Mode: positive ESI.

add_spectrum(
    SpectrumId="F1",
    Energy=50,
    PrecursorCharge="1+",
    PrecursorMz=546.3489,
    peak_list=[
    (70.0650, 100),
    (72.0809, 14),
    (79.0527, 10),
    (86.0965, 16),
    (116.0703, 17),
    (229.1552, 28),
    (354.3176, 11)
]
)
Low-mass fragments fit 116.0703 C5H10NO2+, 86.0965 C5H12N+, 72.0809 C4H10N+, 70.0650 C4H8N+. Often a marker: 86.0965 (leucine or isoleucine immonium), 70.0650 (proline immonium); isomers are possible. No confident formula. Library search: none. Retention time: 4.7 min.

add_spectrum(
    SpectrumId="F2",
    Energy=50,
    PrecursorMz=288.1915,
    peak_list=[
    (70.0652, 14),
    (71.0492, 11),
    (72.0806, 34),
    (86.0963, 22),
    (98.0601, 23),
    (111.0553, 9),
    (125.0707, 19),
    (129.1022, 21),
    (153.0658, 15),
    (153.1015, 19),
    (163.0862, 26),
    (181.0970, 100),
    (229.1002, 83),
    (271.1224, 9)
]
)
The ion is C13H26N3O4+. A better scan would help confirm this. The spectrum may be mixed. Retention time: 4.8 min.

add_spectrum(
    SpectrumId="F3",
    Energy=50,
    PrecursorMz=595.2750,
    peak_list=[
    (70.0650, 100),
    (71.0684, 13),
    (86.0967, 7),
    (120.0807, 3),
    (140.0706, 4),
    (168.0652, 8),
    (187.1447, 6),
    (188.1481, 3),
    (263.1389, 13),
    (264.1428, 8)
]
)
Low-mass fragments fit 168.0652 C8H10NO3+, 86.0967 C5H12N+, 70.0650 C4H8N+. Often a marker: 70.0650 (proline immonium); isomers are possible. No confident formula. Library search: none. The spectrum may be mixed. Retention time: 4.7 min.

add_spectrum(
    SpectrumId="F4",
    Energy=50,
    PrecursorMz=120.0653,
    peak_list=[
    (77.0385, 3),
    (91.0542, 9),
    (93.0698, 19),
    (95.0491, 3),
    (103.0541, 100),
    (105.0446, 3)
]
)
The ion is C4H10NO3+. A better scan would help confirm this. The spectrum may be mixed. Retention time: 4.8 min.

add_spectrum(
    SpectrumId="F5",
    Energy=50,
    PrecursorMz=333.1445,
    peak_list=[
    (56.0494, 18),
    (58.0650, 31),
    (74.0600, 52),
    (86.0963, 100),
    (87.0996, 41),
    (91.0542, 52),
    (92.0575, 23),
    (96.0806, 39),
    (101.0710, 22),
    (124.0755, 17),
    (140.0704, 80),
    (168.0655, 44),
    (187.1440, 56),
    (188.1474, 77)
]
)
Low-mass fragments fit 168.0655 C8H10NO3+, 140.0704 C7H10NO2+, 124.0755 C7H10NO+, 101.0710 C4H9N2O+, 96.0806 C6H10N+, 91.0542 C7H7+, 86.0963 C5H12N+, 74.0600 C3H8NO+, 58.0650 C3H8N+, 56.0494 C3H6N+. Often a marker: 91.0542 (benzyl or tropylium), 86.0963 (leucine or isoleucine immonium); isomers are possible. No confident formula. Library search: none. The spectrum may be mixed. Retention time: 4.7 min.

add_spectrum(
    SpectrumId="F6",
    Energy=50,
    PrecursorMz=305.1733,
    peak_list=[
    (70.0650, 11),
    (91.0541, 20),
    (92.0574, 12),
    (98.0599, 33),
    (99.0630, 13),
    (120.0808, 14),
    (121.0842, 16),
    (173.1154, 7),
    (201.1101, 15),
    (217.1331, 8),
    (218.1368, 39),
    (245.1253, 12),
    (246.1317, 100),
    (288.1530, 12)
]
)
Low-mass fragments fit 120.0808 C8H10N+, 98.0599 C5H8NO+, 91.0541 C7H7+, 70.0650 C4H8N+. Often a marker: 91.0541 (benzyl or tropylium); isomers are possible. No confident formula. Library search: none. The spectrum may be mixed. Retention time: 4.8 min.

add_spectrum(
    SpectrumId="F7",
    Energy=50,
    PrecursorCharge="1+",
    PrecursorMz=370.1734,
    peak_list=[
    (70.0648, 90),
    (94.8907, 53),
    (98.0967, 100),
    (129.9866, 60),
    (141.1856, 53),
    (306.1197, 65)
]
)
The ion is C15H29KN3O5+. Another ion of the same compound would help confirm this. Retention time: 4.7 min.

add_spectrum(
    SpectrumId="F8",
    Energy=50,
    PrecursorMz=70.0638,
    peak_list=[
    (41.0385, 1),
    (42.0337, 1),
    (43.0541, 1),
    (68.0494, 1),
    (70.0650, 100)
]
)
Ion formula probably C4H8N+. Confidence 0.88. Retention time: 4.7 min.
Fragment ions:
41.0385: C3H5+ (CH3N lost)
42.0337: C2H4N+ (C2H4 lost)
43.0541: C3H7+ (HCN lost)
70.0650: precursor

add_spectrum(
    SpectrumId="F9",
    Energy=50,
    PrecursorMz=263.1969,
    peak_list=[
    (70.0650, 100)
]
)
Ion formula probably C12H27N2O4+. Another ion of the same compound would help confirm this. Confidence 0.53. The spectrum may be mixed. Retention time: 4.7 min.
Fragment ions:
70.0650: C4H8N+

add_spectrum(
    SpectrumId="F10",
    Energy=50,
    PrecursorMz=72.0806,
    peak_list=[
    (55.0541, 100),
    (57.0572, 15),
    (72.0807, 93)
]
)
The ion is C4H10N+. Possibly formed in the source. Confidence 1.00. Retention time: 4.7 min.
Fragment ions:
55.0541: C4H7+ (NH3 lost)
72.0807: precursor

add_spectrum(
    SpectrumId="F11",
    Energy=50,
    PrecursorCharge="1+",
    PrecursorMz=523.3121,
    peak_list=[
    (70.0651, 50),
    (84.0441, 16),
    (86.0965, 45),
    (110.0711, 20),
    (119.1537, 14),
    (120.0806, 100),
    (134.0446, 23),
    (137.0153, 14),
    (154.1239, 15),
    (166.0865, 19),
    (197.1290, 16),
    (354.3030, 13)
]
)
Low-mass fragments fit 166.0865 C9H12NO2+, 120.0806 C8H10N+, 110.0711 C5H8N3+, 86.0965 C5H12N+, 84.0441 C4H6NO+, 70.0651 C4H8N+. Often a marker: 120.0806 (phenylalanine immonium), 110.0711 (histidine immonium), 86.0965 (leucine or isoleucine immonium); isomers are possible. Formula candidates: C26H43N4O7+ 0.18. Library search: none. Retention time: 4.7 min.

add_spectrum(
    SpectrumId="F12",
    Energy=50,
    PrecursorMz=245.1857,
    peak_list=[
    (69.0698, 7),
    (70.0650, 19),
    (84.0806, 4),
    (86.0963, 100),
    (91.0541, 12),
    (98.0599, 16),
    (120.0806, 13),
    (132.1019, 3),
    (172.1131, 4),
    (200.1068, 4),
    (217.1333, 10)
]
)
[M+H]+ of C12H24N2O3; a weak lead is H-Leu-Ile-OH, CCC(C)C(NC(=O)C(N)CC(C)C)C(=O)O or something close to it. Class: Carboxylic acids and derivatives. Confidence 0.55. Retention time: 4.8 min.
Fragment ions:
69.0698: C5H9+
70.0650: C4H8N+
84.0806: C5H10N+
86.0963: C5H12N+
91.0541: C7H7+
98.0599: C5H8NO+
120.0806: C8H10N+

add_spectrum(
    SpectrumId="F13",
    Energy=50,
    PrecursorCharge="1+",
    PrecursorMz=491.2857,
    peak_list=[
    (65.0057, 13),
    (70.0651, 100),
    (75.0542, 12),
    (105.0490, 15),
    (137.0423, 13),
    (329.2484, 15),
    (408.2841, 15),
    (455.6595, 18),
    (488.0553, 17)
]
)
Ion C25H39N4O6+, likely [M+H]+ of C25H38N4O6; structure open. A better scan would help confirm this. Confidence 0.93. Retention time: 4.7 min.
Fragment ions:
70.0651: C4H8N+
408.2841: C22H38N3O4+ (C3HNO2 lost)
Ranked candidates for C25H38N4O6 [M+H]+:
CC(C)CC(NC(=O)C(N)C(C)C)C(=O)N1CCCC1C(=O)NC(Cc1ccc(O)cc1)C(=O)O (in silico): 7%
CCC(C)C(NC(=O)C(N)C(C)C)C(=O)N1CCCC1C(=O)NC(Cc1ccc(O)cc1)C(=O)O (in silico): 4%
none of these: 89%

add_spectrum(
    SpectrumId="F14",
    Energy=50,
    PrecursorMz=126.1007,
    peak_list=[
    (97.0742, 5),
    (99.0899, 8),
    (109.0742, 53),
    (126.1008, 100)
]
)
Mass differences fit NH3 to 109.0742, HCN to 99.0899. No confident formula. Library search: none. Retention time: 4.7 min.

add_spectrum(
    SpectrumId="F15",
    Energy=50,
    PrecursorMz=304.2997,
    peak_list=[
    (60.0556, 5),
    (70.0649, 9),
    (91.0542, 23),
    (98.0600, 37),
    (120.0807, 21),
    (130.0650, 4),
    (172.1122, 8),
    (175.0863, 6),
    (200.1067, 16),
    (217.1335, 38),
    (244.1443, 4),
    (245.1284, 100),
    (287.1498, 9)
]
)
Ion formula probably C21H38N+. Much of the strong signal is not assigned to this ion. The spectrum may be mixed. Retention time: 4.8 min.

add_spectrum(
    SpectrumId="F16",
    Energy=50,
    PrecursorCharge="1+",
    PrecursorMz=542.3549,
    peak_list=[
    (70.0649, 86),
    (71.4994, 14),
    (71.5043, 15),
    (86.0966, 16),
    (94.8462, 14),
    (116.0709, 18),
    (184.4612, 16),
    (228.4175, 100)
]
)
Ion formula probably C26H48N5O7+. A better scan would help confirm this. Much of the strong signal is not assigned to this ion. Retention time: 4.7 min.

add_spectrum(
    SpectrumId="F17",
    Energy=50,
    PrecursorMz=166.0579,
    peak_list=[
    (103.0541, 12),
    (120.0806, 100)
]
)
No confident formula. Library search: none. The spectrum may be mixed. Retention time: 4.8 min.

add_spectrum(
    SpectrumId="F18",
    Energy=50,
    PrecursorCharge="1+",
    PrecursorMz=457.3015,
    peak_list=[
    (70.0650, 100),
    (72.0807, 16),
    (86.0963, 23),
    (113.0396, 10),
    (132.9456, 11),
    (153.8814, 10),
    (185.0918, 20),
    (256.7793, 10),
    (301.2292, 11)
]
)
Ion formula probably C22H41N4O6+. A better scan would help confirm this. Confidence 0.70. Retention time: 4.8 min.
Fragment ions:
70.0650: C4H8N+
72.0807: C4H10N+
86.0963: C5H12N+
185.0918: C8H13N2O3+

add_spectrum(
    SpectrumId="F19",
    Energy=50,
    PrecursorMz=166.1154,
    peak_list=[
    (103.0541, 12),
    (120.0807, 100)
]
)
No confident formula. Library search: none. The spectrum may be mixed. Retention time: 4.8 min.

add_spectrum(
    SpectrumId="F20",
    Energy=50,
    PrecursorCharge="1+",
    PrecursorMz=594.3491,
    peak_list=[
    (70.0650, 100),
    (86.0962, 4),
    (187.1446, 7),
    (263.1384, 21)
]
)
Ion formula probably C29H48N5O8+. Confidence 0.76. Retention time: 4.8 min.
Fragment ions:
70.0650: C4H8N+
86.0962: C5H12N+
187.1446: C9H19N2O2+
263.1384: C14H19N2O3+

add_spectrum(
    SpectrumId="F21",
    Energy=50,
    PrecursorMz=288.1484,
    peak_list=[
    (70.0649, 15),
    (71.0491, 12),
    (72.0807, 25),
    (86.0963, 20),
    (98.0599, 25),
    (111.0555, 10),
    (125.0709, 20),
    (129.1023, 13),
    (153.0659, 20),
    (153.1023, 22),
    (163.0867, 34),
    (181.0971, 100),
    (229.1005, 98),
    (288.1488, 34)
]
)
Ion C11H22N5O2S+, likely [M+H]+ of C11H21N5O2S; structure open. Confidence 0.82. Retention time: 4.7 min.
Fragment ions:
70.0649: C4H8N+
71.0491: C4H7O+
72.0807: C4H10N+
86.0963: C5H12N+
98.0599: C5H8NO+
111.0555: C5H7N2O+
125.0709: C6H9N2O+
129.1023: C6H13N2O+
153.0659: C7H9N2O2+
153.1023: C8H13N2O+
163.0867: C9H11N2O+
181.0971: C9H13N2O2+
229.1005: C10H17N2O2S+ (CH5N3 lost)
288.1488: precursor
Ranked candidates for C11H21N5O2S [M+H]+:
CSCCC1NC(=O)C(CCCNC(=N)N)NC1=O (in silico): 18%
none of these: 82%

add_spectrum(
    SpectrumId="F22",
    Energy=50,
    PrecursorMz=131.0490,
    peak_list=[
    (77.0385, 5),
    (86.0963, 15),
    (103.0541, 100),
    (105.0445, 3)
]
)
Mass differences fit CO to 103.0541. Low-mass fragments fit 103.0541 C8H7+, 77.0385 C6H5+. No confident formula. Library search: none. Retention time: 4.8 min.

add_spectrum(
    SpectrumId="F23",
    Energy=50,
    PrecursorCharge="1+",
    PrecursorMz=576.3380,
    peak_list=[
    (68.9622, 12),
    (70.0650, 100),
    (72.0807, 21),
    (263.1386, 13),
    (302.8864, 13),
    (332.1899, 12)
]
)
Ion C29H46N5O7+, likely [M+H]+ of C29H45N5O7; structure open. Confidence 0.79. Retention time: 4.8 min.
Fragment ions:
70.0650: C4H8N+
72.0807: C4H10N+
263.1386: C14H19N2O3+

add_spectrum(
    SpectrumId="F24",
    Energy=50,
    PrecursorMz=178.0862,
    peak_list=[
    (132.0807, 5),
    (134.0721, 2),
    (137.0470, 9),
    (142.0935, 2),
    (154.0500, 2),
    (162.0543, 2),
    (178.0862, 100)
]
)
Ion C10H12NO2+, likely [M+H]+ of C10H11NO2; structure open. Class: Pyridines and derivatives. Confidence 0.83. Retention time: 4.8 min.
Fragment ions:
132.0807: C9H10N+ (CH2O2 lost)
134.0721: C9H10O+•
137.0470: C7H7NO2+•
162.0543: C9H8NO2+ (CH4 lost)
178.0862: precursor
Ranked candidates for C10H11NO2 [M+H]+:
6-(cyclopropylmethyl)pyridine-3-carboxylic acid, O=C(O)c1ccc(CC2CC2)nc1: 13%
none of these: 87%

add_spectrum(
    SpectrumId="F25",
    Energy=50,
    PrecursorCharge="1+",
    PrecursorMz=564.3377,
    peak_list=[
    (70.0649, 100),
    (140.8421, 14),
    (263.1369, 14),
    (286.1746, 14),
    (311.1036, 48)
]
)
Ion C26H47N5NaO7+, likely [M+Na]+ of C26H47N5O7; structure open. Another ion of the same compound would help confirm this. Confidence 0.74. Retention time: 4.7 min.
Fragment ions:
70.0649: C4H8N+
263.1369: C12H20N2NaO3+

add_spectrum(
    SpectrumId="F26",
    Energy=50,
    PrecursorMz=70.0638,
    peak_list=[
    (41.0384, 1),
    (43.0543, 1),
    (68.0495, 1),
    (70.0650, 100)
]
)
Ion formula probably C4H8N+. Confidence 0.88. Retention time: 4.8 min.
Fragment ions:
41.0384: C3H5+ (CH3N lost)
43.0543: C3H7+ (HCN lost)
70.0650: precursor

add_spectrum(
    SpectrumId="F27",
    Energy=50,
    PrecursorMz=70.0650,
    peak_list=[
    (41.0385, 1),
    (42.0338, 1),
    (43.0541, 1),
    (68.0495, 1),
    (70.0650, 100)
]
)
Ion C4H8N+, likely [M+H]+ of C4H7N; structure open. Confidence 0.88. Retention time: 4.8 min.
Fragment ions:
41.0385: C3H5+ (CH3N lost)
42.0338: C2H4N+ (C2H4 lost)
43.0541: C3H7+ (HCN lost)
70.0650: precursor
Ranked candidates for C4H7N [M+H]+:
1-Pyrroline, C1=NCCC1: 20%
none of these: 80%

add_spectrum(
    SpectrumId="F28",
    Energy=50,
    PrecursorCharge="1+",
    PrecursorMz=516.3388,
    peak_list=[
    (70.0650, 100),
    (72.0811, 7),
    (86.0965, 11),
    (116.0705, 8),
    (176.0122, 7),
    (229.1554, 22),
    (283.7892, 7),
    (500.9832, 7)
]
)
Low-mass fragments fit 116.0705 C5H10NO2+, 86.0965 C5H12N+, 72.0811 C4H10N+, 70.0650 C4H8N+. Often a marker: 70.0650 (proline immonium); isomers are possible. No confident formula. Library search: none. Retention time: 4.8 min.

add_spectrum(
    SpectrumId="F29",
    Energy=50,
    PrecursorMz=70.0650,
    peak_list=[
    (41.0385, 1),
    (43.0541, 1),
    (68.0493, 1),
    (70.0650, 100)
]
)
The ion is C4H8N+. Confidence 0.99. The spectrum may be mixed. Retention time: 4.7 min.
Fragment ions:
41.0385: C3H5+ (CH3N lost)
43.0541: C3H7+ (HCN lost)
70.0650: precursor

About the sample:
Source: Escherichia coli
Instrument: Thermo Orbitrap Exploris 240
Treatment: untreated growth control
Time: 0 h
Material: culture supernatant
Strain: clinical isolate
Title: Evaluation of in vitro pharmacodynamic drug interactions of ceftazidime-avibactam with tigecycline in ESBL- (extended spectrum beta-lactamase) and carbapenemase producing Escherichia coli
